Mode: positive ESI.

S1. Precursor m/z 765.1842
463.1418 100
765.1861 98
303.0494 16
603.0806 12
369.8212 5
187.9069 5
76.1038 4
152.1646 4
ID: Likely formula C32H38O20 ([M+Na]+, ion C32H38NaO20+). Estimated probability 0.74. RT = 256 s.
Chance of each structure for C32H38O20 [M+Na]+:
camellianoside, CC1OC(OCC2OC(Oc3c(-c4ccc(O)c(O)c4)oc4cc(O)cc(O)c4c3=O)C(O)C(O)C2O)C(O)C(OC2OCC(O)C(O)C2O)C1O, p=0.14
CC1OC(OCC2OC(Oc3c(-c4ccc(O)c(O)c4)oc4cc(O)cc(O)c4c3=O)C(OC3OCC(O)(CO)C3O)C(O)C2O)C(O)C(O)C1O, p=0.08
Quercetin 3-O-xylosyl-rutinoside, CC1OC(OCC2OC(Oc3c(-c4ccc(O)c(O)c4)oc4cc(O)cc(O)c4c3=O)C(O)C(O)C2O)C(O)C(OC2OC(CO)C(O)C2O)C1O, p=0.07
CC1OC(OCC2OC(Oc3c(-c4ccc(O)c(O)c4)oc4cc(O)cc(O)c4c3=O)C(O)C(OC3OCC(O)C(O)C3O)C2O)C(O)C(O)C1O, p=0.06
Quercetin-3-(2''-Apiosyl-6''rhamnosylglucoside), CC1OC(OCC2OC(Oc3c(-c4ccc(O)c(O)c4)oc4cc(O)cc(O)c4c3=O)C(O)C(O)C2O)C(OC2OCC(O)(CO)C2O)C(O)C1O, p=0.06
other, p=0.59
Peak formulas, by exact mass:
765.1861: precursor
603.0806: C21H24NaO19+ loss of C11H14O
463.1418: C17H28NaO13+

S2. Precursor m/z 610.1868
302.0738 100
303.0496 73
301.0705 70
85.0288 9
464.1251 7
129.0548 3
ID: Best ion formula, uncertain: C28H33O15+. What was isolated is the M+1 isotope of that ion. Estimated probability 0.51. RT = 263 s

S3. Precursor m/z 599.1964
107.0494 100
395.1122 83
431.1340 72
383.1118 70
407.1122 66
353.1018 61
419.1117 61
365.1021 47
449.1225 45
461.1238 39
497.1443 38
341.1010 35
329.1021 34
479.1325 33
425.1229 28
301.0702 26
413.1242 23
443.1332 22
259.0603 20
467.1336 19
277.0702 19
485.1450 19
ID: [M+H]+ of C27H34O15, probably Phloretin + C-Hex, C-Hex, O=C(CCc1ccc(O)cc1)c1c(O)c(C2OC(CO)C(O)C(O)C2O)c(O)c(C2OC(CO)C(O)C(O)C2O)c1O. RT = 264 s

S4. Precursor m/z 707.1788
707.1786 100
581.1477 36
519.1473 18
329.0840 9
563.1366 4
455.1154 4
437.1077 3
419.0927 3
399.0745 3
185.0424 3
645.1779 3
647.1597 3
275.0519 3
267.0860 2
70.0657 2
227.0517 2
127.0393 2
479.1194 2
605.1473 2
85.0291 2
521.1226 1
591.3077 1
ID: Likely formula C30H36O18 ([M+Na]+, ion C30H36NaO18+). Estimated probability 0.88. RT = 267 s.
Chance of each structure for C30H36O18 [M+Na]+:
Cc1occc(=O)c1OC1OC(COC(=O)CC(C)(O)CC(=O)O)C(O)C(O)C1OC1OCC(O)(COC(=O)c2ccc(O)cc2)C1O (in silico), p=0.19
other, p=0.81
Peak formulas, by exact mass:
707.1786: precursor
647.1597: C28H32NaO16+ loss of C2H4O2
645.1779: C29H34NaO15+ loss of CH2O3
605.1473: C26H30NaO15+ loss of C4H6O3
581.1477: C24H30NaO15+ loss of C6H6O3
563.1366: C24H28NaO14+ loss of C6H8O4
519.1473: C23H28NaO12+ loss of C7H8O6
479.1194: C22H23O12+
399.0745: C11H20NaO14+
329.0840: C12H18NaO9+
267.0860: C13H15O6+
185.0424: C6H10NaO5+
127.0393: C6H7O3+
85.0291: C4H5O2+

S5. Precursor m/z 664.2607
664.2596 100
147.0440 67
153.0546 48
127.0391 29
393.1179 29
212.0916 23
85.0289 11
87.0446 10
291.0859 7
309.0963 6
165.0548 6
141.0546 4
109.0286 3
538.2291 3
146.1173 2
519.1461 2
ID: Small ions: 127.0391 C6H7O3+, 87.0446 C4H7O2+, 85.0289 C4H5O2+. Ranked ion formulas (unconfirmed): C36H39N3NaO8+ (score 0.16, explains 97%). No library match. RT = 270 s

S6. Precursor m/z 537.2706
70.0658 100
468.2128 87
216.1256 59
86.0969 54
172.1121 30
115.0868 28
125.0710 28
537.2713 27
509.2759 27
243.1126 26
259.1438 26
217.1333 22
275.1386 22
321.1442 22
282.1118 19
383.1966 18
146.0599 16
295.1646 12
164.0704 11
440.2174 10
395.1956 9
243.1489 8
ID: Best ion formula, uncertain: C29H37N4O6+. Estimated probability 0.65. RT = 270 s.
Peak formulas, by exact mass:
537.2713: precursor
509.2759: C28H37N4O5+ loss of CO
468.2128: C25H30N3O6+ loss of C4H7N
440.2174: C24H30N3O5+ loss of C5H7NO
383.1966: C22H27N2O4+ loss of C7H10N2O2
321.1442: C16H21N2O5+
282.1118: C15H14N4O2+•
275.1386: C15H19N2O3+
259.1438: C15H19N2O2+
243.1489: C15H19N2O+
243.1126: C14H15N2O2+
217.1333: C13H17N2O+
216.1256: C13H16N2O+•
172.1121: C12H14N+
164.0704: C9H10NO2+
146.0599: C9H8NO+
125.0710: C6H9N2O+
115.0868: C5H11N2O+
86.0969: C5H12N+
70.0658: C4H8N+

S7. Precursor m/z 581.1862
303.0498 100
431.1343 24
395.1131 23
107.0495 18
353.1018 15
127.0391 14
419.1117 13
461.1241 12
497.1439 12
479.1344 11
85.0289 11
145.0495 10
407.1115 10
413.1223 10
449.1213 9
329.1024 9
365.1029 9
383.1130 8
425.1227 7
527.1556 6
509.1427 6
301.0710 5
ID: Best ion formula, uncertain: C27H33O14+. Estimated probability 0.78. RT = 271 s.
Peak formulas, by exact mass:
527.1556: C27H27O11+ loss of 3 H2O
497.1439: C26H25O10+ loss of CH8O4
479.1344: C26H23O9+ loss of CH10O5
461.1241: C26H21O8+ loss of CH12O6
431.1343: C22H23O9+ loss of C5H10O5
383.1130: C21H19O7+ loss of C6H14O7
353.1018: C20H17O6+
329.1024: C18H17O6+
303.0498: C15H11O7+
301.0710: C16H13O6+
145.0495: C6H9O4+
127.0391: C6H7O3+
107.0495: C7H7O+
85.0289: C4H5O2+

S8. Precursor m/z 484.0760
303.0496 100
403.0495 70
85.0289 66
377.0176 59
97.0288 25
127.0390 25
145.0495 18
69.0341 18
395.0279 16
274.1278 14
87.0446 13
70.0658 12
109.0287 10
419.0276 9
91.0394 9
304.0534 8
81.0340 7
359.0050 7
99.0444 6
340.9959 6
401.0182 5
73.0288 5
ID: Small ions: 127.0390 C6H7O3+, 109.0287 C6H5O2+, 99.0444 C5H7O2+, 97.0288 C5H5O2+, 91.0394 C3H7O3+, 87.0446 C4H7O2+, 85.0289 C4H5O2+, 81.0340 C5H5O+, 70.0658 C4H8N+, 69.0341 C4H5O+. Formula: undetermined. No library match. RT = 273 s

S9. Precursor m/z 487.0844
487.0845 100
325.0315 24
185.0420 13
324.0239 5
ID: [M+Na]+ of C21H20O12; a weak lead is Hyperoside, O=c1c(OC2OC(CO)C(O)C(O)C2O)c(-c2ccc(O)c(O)c2)oc2cc(O)cc(O)c12 or something close to it. Estimated probability 0.65. RT = 274 s.
Chance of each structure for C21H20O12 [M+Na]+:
Hyperoside, O=c1c(OC2OC(CO)C(O)C(O)C2O)c(-c2ccc(O)c(O)c2)oc2cc(O)cc(O)c12, p=0.65
Isoquercitroside, O=c1c(OC2OC(C(O)CO)C(O)C2O)c(-c2ccc(O)c(O)c2)oc2cc(O)cc(O)c12, p=0.08
other, p=0.27
Peak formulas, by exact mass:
487.0845: precursor
325.0315: C15H10NaO7+ loss of C6H10O5
324.0239: C15H9NaO7+•
185.0420: C6H10NaO5+

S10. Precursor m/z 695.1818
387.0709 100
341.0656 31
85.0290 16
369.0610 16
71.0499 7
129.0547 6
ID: [M+H]+ of C31H34O18; a weak lead is CC(=O)Oc1ccc(-c2oc3cc(O)cc(O)c3c(=O)c2OC2OC(COC3OC(C)C(O)C(O)C3O)C(O)C(O)C2O)cc1OC(C)=O or something close to it. Estimated probability 0.52. RT = 275 s.
Peak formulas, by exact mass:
387.0709: C19H15O9+
369.0610: C19H13O8+
341.0656: C18H13O7+
129.0547: C6H9O3+
85.0290: C4H5O2+
71.0499: C4H7O+

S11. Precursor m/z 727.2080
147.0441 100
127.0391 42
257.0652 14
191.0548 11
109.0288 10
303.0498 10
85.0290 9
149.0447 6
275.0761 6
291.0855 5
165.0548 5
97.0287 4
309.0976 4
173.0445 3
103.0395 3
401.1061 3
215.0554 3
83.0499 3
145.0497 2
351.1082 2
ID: Best ion formula, uncertain: C32H39O19+. Estimated probability 0.84. RT = 285 s.
Peak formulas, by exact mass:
303.0498: C15H11O7+
275.0761: C11H15O8+
257.0652: C11H13O7+
191.0548: C7H11O6+
165.0548: C9H9O3+
149.0447: C5H9O5+
147.0441: C9H7O2+
127.0391: C6H7O3+
109.0288: C6H5O2+
97.0287: C5H5O2+
85.0290: C4H5O2+

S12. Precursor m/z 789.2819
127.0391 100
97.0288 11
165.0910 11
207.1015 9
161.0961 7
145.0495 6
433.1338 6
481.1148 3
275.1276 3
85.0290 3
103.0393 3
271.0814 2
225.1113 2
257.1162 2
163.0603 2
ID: Best ion formula, uncertain: C35H49O20+. This ion alone may not settle the call. Estimated probability 0.65. RT = 287 s.
Peak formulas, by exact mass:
433.1338: C18H25O12+
207.1015: C12H15O3+
165.0910: C10H13O2+
161.0961: C11H13O+
145.0495: C6H9O4+
127.0391: C6H7O3+
97.0288: C5H5O2+

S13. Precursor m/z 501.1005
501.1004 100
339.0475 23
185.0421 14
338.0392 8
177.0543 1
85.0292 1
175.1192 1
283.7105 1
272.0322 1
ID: [M+Na]+ of C22H22O12; a weak lead is Isorhamnetin-3-O-glucoside, COc1cc(-c2oc3cc(O)cc(O)c3c(=O)c2OC2OC(CO)C(O)C(O)C2O)ccc1O or something close to it. Likely class: Flavonoids. Estimated probability 0.65. RT = 290 s.
Chance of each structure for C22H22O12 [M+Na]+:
Isorhamnetin-3-O-glucoside, COc1cc(-c2oc3cc(O)cc(O)c3c(=O)c2OC2OC(CO)C(O)C(O)C2O)ccc1O, p=0.65
Rhamnetin 3-galactoside, COc1cc(O)c2c(=O)c(OC3OC(CO)C(O)C(O)C3O)c(-c3ccc(O)c(O)c3)oc2c1, p=0.20
other, p=0.15
Peak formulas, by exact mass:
501.1004: precursor
339.0475: C16H12NaO7+ loss of C6H10O5
338.0392: C16H11NaO7+•
185.0421: C6H10NaO5+
177.0543: C10H9O3+

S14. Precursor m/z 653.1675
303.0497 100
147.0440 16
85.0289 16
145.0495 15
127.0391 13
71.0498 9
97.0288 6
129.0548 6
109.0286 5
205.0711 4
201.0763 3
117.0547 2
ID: [M+H]+ of C29H32O17; a weak lead is CC(=O)OCC1OC(Oc2c(-c3ccc(O)c(O)c3)oc3cc(OC4OC(C)C(O)C(O)C4O)cc(O)c3c2=O)C(O)C(O)C1O or something close to it. Likely class: Flavonoids. Estimated probability 0.52. RT = 292 s.
Peak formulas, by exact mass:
303.0497: C15H11O7+
205.0711: C8H13O6+
147.0440: C9H7O2+
145.0495: C6H9O4+
129.0548: C6H9O3+
127.0391: C6H7O3+
109.0286: C6H5O2+
97.0288: C5H5O2+
85.0289: C4H5O2+
71.0498: C4H7O+

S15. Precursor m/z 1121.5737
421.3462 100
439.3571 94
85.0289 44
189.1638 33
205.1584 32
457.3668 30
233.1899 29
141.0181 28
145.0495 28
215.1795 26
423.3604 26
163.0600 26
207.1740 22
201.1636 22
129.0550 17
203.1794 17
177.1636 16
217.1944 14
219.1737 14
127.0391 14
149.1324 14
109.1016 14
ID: [M+H]+ of C54H88O24; a weak lead is CC1OC(OC2C(OC3C(OC4CCC5(C)C(CCC6(C)C5CC=C5C7CC(C)(C)C(O)C(OC8OC(CO)C(O)C(O)C8O)C7(C)CCC56C)C4(C)CO)OC(C(=O)O)C(O)C3O)OC(CO)C(O)C2O)C(O)C(O)C1O or something close to it. Estimated probability 0.52. RT = 293 s.
Peak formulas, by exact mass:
439.3571: C30H47O2+
421.3462: C30H45O+
233.1899: C16H25O+
215.1795: C16H23+
207.1740: C14H23O+
205.1584: C14H21O+
203.1794: C15H23+
201.1636: C15H21+
189.1638: C14H21+
177.1636: C13H21+
163.0600: C6H11O5+
149.1324: C11H17+
145.0495: C6H9O4+
141.0181: C6H5O4+
129.0550: C6H9O3+
127.0391: C6H7O3+
109.1016: C8H13+
85.0289: C4H5O2+

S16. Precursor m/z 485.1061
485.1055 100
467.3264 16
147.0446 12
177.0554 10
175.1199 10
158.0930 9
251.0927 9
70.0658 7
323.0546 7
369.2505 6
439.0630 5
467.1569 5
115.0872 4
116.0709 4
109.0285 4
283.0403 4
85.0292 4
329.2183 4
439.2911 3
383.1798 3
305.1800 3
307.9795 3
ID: Neutral losses: C6H10O5 to 323.0546. Small ions: 158.0930 C6H12N3O2+, 116.0709 C5H10NO2+, 115.0872 C5H11N2O+, 109.0285 C6H5O2+, 85.0292 C4H5O2+, 70.0658 C4H8N+. Commonly read as 70.0658 (proline immonium), though other structures fit. Formula: undetermined. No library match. RT = 297 s

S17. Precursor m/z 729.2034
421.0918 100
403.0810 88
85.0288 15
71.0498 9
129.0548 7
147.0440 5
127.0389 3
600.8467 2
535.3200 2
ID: Likely formula C35H36O17 ([M+H]+, ion C35H37O17+). Estimated probability 0.72. RT = 298 s.
Peak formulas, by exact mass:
421.0918: C23H17O8+
403.0810: C23H15O7+
147.0440: C9H7O2+
129.0548: C6H9O3+
85.0288: C4H5O2+
71.0498: C4H7O+

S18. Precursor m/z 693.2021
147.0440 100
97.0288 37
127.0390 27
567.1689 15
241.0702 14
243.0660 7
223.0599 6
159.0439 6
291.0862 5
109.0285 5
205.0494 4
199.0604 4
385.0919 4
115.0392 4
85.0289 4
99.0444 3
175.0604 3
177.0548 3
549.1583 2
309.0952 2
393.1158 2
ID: Likely formula C32H36O17 ([M+H]+, ion C32H37O17+). A better scan would help confirm this. Estimated probability 0.77. RT = 298 s.
Peak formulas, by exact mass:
291.0862: C15H15O6+
243.0660: C14H11O4+
241.0702: C11H13O6+
223.0599: C11H11O5+
205.0494: C11H9O4+
199.0604: C9H11O5+
159.0439: C10H7O2+
147.0440: C9H7O2+
127.0390: C6H7O3+
109.0285: C6H5O2+
97.0288: C5H5O2+

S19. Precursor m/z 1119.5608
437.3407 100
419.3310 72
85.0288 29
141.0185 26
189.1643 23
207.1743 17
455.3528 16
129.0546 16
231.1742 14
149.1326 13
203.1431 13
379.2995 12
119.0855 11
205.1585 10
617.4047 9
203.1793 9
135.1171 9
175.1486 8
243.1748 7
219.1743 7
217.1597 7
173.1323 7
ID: [M+H]+ of C54H86O24; a weak lead is Lablaboside B, CC1OC(OC2C(OC3C(OC4CCC5(C)C(CCC6(C)C5CC=C5C7CC(C)(C)CCC7(C(=O)OC7OC(CO)C(O)C(O)C7O)CCC56C)C4(C)CO)OC(C(=O)O)C(O)C3O)OC(CO)C(O)C2O)C(O)C(O)C1O or something close to it. Estimated probability 0.52. RT = 298 s.
Peak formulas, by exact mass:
617.4047: C36H57O8+
455.3528: C30H47O3+
437.3407: C30H45O2+
419.3310: C30H43O+
379.2995: C27H39O+
243.1748: C17H23O+
231.1742: C16H23O+
219.1743: C15H23O+
217.1597: C15H21O+
207.1743: C14H23O+
205.1585: C14H21O+
203.1793: C15H23+
203.1431: C14H19O+
189.1643: C14H21+
175.1486: C13H19+
173.1323: C13H17+
149.1326: C11H17+
141.0185: C6H5O4+
135.1171: C10H15+
129.0546: C6H9O3+
119.0855: C9H11+
85.0288: C4H5O2+

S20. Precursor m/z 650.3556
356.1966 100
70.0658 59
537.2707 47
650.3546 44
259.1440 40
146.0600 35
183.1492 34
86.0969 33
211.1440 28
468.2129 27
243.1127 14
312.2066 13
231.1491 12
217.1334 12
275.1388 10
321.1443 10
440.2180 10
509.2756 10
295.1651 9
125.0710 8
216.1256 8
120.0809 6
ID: Likely formula C35H47N5O7 ([M+H]+, ion C35H48N5O7+). Estimated probability 0.71. RT = 301 s.
Peak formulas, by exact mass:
650.3546: precursor
537.2707: C29H37N4O6+ loss of C6H11NO
509.2756: C28H37N4O5+ loss of C7H11NO2
468.2129: C25H30N3O6+ loss of C10H18N2O
440.2180: C24H30N3O5+
356.1966: C20H26N3O3+
321.1443: C16H21N2O5+
312.2066: C19H26N3O+
295.1651: C15H23N2O4+
275.1388: C15H19N2O3+
259.1440: C15H19N2O2+
243.1127: C14H15N2O2+
231.1491: C14H19N2O+
217.1334: C13H17N2O+
216.1256: C11H14N5+
211.1440: C11H19N2O2+
183.1492: C10H19N2O+
146.0600: C9H8NO+
125.0710: C6H9N2O+
120.0809: C8H10N+
86.0969: C5H12N+
70.0658: C4H8N+

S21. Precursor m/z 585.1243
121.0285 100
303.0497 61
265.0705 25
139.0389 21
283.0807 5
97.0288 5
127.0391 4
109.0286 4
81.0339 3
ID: [M+H]+ of C28H24O14; a weak lead is quercetin 3-(6''-p-hydroxybenzoylgalactoside), O=C(OCC1OC(Oc2c(-c3ccc(O)c(O)c3)oc3cc(O)cc(O)c3c2=O)C(O)C(O)C1O)c1ccc(O)cc1 or something close to it. Estimated probability 0.51. RT = 302 s.
Chance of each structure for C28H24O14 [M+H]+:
quercetin 3-(6''-p-hydroxybenzoylgalactoside), O=C(OCC1OC(Oc2c(-c3ccc(O)c(O)c3)oc3cc(O)cc(O)c3c2=O)C(O)C(O)C1O)c1ccc(O)cc1, p=0.35
other, p=0.65
Peak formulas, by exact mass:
303.0497: C15H11O7+
283.0807: C13H15O7+
265.0705: C13H13O6+
139.0389: C7H7O3+
127.0391: C6H7O3+
121.0285: C7H5O2+
97.0288: C5H5O2+

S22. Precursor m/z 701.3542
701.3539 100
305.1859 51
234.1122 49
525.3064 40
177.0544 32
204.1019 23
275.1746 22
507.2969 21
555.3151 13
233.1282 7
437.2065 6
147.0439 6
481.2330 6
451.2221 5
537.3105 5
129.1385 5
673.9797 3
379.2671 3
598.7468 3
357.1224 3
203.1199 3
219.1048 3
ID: [M+H]+ of C39H48N4O8; best candidate, uncertain: COc1cc(C=CC(=O)NCCCNCCCCN(CCCNC(=O)C=Cc2ccc(O)c(OC)c2)C(=O)C=Cc2ccc(O)cc2)ccc1O. Estimated probability 0.65. RT = 302 s.
Chance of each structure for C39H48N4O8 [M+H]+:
COc1cc(C=CC(=O)NCCCNCCCCN(CCCNC(=O)C=Cc2ccc(O)c(OC)c2)C(=O)C=Cc2ccc(O)cc2)ccc1O, p=0.65
COc1cc(C=CC(=O)NCCCNCCCCN(CCCNC(=O)C=Cc2ccc(O)cc2)C(=O)C=Cc2ccc(O)c(OC)c2)ccc1O (in silico), p=0.03
other, p=0.32
Peak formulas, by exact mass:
701.3539: precursor
555.3151: C37H39N4O+ loss of C2H10O7
481.2330: C27H33N2O6+
451.2221: C26H31N2O5+
437.2065: C25H29N2O5+
305.1859: C17H25N2O3+
234.1122: C13H16NO3+
233.1282: C13H17N2O2+
204.1019: C12H14NO2+
177.0544: C10H9O3+
147.0439: C9H7O2+
129.1385: C7H17N2+

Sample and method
Source: Styphnolobium japonicum
MS platform: Orbitrap Fusion
Setting: botanical garden, adult live plants
Data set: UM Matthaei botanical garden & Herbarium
